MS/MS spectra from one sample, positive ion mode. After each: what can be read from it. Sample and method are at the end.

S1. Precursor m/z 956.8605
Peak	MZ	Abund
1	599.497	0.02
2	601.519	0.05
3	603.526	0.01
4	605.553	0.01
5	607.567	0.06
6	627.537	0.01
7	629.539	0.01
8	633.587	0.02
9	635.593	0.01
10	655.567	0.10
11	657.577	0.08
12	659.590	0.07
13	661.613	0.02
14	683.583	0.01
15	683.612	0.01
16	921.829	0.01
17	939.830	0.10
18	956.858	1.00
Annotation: Ion formula C61H114NO6+; adduct and structure open. Observed at 658 s.

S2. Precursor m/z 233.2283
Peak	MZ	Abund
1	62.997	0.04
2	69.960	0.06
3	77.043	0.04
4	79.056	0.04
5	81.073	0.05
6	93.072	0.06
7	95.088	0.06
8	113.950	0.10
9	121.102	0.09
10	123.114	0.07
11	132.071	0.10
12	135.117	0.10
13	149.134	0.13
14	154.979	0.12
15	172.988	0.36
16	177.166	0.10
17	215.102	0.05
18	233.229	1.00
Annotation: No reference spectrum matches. Formula: undetermined. Neutral losses: C4H8 to 177.166. Low-mass fragments fit 135.117 C10H15+. Observed at 659 s.

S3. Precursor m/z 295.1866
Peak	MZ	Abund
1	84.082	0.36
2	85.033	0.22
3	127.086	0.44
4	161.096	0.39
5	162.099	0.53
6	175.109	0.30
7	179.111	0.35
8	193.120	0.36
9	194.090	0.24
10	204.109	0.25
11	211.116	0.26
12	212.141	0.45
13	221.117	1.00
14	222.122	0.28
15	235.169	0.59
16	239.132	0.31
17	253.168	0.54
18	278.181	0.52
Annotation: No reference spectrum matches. Formula: undetermined. Observed at 738 s.

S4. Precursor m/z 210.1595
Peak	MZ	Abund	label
1	59.052	0.11
2	84.084	0.03
3	85.039	0.03	C3H5N2O+
4	87.046	0.04
5	103.037	0.02
6	109.041	0.06	C5H5N2O+
7	117.090	0.04
8	126.067	0.52	C5H8N3O+ (C6H12 lost)
9	151.085	0.04
10	168.074	0.04
11	168.114	0.41	C8H14N3O+ (C3H6 lost)
12	175.097	0.03
13	193.088	0.03
14	193.141	0.25
15	210.160	1.00	precursor
Annotation: Tentative composition C11H20N3O+. This spectrum alone may not be enough to confirm it. Estimated probability 0.64. Observed at 845 s.

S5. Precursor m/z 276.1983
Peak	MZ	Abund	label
1	98.977	0.10
2	114.948	0.04
3	155.975	0.09
4	158.011	0.15
5	161.100	0.04
6	177.126	0.05	C12H17O+ (C5H9NO lost)
7	178.125	0.07
8	216.055	0.10
9	217.160	0.04
10	218.152	0.05
11	220.134	0.05	C13H18NO2+ (C4H8 lost)
12	233.189	0.10	C16H25O+ (HNCO lost)
13	234.184	1.00	C15H24NO+ (C2H2O lost)
14	241.139	0.03
15	259.193	0.07
16	276.195	0.87	precursor
Annotation: Tentative composition C17H26NO2+. Estimated probability 0.78. Observed at 979 s.

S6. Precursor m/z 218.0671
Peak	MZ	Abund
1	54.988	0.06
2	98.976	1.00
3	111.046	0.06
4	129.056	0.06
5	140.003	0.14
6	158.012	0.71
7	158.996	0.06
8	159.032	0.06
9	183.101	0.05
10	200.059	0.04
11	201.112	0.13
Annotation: Likely calcium adduct ion: CaC5H17NO4Na+. Estimated probability 0.55. Observed at 1018 s.

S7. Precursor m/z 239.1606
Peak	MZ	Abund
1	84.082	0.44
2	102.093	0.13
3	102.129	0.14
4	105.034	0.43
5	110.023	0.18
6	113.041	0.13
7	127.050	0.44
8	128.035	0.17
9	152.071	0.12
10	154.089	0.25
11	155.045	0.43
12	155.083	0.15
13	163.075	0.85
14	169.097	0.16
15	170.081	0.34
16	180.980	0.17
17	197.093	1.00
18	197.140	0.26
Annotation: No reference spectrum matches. Formula: undetermined. Low-mass fragments fit 102.129 C6H16N+. Observed at 1028 s.

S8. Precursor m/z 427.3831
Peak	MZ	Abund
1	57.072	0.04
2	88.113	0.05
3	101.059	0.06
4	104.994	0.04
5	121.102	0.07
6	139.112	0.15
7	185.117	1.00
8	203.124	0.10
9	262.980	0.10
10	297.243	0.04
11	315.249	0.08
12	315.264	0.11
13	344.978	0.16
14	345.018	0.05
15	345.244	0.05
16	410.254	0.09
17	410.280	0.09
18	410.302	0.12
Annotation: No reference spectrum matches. Formula: undetermined. Low-mass fragments fit 139.112 C9H15O+, 121.102 C9H13+. Observed at 1038 s.

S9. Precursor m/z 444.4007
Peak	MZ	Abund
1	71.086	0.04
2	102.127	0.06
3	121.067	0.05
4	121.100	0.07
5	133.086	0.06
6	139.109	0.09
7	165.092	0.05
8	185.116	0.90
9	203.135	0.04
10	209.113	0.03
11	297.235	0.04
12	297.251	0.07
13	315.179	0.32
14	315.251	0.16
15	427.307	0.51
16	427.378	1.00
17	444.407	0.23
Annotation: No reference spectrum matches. Formula: undetermined. Low-mass fragments fit 165.092 C10H13O2+, 102.127 C6H16N+. Observed at 1057 s.

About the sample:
Sample origin: Homo sapiens
Run details: material: plasma
Title: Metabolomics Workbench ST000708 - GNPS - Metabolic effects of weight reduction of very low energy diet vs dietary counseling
